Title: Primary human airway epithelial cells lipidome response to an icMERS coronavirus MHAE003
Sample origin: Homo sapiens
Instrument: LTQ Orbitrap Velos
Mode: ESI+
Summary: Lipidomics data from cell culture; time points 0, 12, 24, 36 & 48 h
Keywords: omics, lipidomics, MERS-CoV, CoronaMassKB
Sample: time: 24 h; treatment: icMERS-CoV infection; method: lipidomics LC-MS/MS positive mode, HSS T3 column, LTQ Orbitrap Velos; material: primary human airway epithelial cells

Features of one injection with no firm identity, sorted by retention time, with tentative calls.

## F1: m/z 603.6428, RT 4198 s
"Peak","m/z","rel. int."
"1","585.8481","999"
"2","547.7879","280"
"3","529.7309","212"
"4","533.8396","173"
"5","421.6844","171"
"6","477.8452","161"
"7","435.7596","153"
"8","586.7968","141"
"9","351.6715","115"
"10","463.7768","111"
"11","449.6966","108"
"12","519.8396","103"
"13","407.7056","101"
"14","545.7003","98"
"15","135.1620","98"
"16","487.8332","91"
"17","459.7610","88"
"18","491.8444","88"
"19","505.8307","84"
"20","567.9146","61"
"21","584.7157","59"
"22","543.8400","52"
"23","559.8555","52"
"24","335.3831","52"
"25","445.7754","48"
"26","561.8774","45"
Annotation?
Best ion formula, uncertain: C42H83O+. A better scan would help confirm this.

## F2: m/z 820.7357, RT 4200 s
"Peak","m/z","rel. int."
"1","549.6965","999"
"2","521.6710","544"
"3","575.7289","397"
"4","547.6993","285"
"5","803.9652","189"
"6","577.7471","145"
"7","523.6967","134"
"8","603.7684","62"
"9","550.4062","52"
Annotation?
Composition C51H98NO6+; not identified further. A better scan would help confirm this.

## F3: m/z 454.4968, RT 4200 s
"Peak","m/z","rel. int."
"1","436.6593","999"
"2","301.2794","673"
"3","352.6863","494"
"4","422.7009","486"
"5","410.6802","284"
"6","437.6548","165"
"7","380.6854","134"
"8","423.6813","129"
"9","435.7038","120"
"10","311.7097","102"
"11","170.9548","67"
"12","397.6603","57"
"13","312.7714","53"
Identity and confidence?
Composition C30H64NO+; not identified further. A better scan would help confirm this.

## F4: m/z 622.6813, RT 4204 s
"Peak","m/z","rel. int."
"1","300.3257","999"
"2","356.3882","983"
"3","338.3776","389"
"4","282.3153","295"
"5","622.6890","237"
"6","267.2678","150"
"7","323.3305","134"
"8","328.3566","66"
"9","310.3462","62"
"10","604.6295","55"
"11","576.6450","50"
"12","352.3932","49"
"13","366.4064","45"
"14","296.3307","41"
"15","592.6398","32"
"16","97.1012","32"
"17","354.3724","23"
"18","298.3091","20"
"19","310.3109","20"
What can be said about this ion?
Likely inorganic or metal-containing ion. A better scan would help confirm this. Confidence 0.78.

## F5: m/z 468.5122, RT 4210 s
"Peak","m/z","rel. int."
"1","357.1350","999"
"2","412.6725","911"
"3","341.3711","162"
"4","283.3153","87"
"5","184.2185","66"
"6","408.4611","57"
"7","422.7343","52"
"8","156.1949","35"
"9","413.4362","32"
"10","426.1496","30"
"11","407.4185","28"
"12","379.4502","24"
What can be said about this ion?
Composition C31H66NO+; not identified further. A better scan would help confirm this. Some main peaks are unassigned, so the spectrum may be mixed.

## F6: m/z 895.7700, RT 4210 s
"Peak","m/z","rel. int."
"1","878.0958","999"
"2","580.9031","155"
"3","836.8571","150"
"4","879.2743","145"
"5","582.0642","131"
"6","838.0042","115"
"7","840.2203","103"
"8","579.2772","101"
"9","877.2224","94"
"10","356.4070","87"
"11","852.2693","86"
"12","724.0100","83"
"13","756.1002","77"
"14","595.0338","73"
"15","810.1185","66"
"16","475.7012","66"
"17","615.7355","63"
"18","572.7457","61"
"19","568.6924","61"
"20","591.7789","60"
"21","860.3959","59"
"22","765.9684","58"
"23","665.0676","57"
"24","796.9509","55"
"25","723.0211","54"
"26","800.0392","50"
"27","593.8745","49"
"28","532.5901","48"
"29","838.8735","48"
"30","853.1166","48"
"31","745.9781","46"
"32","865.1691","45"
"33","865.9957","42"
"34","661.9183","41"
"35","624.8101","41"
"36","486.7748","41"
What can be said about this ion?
Best ion formula, uncertain: C56H104NaO6+. Another ion of the same compound would help confirm this.

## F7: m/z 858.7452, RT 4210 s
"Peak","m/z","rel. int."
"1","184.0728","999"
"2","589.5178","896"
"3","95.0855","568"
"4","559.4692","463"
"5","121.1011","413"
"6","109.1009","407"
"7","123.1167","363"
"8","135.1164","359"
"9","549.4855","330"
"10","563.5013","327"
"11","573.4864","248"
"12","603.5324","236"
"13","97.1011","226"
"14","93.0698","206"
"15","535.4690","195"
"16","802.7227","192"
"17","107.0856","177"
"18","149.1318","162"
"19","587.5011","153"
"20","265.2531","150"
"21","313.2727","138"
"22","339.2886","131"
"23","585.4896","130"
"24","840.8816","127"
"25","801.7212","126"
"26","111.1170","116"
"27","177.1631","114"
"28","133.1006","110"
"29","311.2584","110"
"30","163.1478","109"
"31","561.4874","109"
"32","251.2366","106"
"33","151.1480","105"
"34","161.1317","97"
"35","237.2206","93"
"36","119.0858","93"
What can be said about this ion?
Small ions: 163.1478 C12H19+, 161.1317 C12H17+, 151.1480 C11H19+, 149.1318 C11H17+, 135.1164 C10H15+, 133.1006 C10H13+, 123.1167 C9H15+, 121.1011 C9H13+, 119.0858 C9H11+, 111.1170 C8H15+, 109.1009 C8H13+, 107.0856 C8H11+, 97.1011 C7H13+, 95.0855 C7H11+, 93.0698 C7H9+. No formula scored well. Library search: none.

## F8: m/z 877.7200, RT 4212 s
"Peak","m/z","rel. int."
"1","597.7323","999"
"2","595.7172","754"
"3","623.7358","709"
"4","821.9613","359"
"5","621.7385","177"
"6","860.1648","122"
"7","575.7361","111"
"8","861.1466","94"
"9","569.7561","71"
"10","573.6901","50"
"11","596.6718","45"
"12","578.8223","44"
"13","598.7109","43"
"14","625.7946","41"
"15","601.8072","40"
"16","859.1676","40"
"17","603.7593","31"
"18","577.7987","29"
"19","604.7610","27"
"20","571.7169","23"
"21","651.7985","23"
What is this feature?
Composition C55H98NaO6+; not identified further. A better scan would help confirm this.
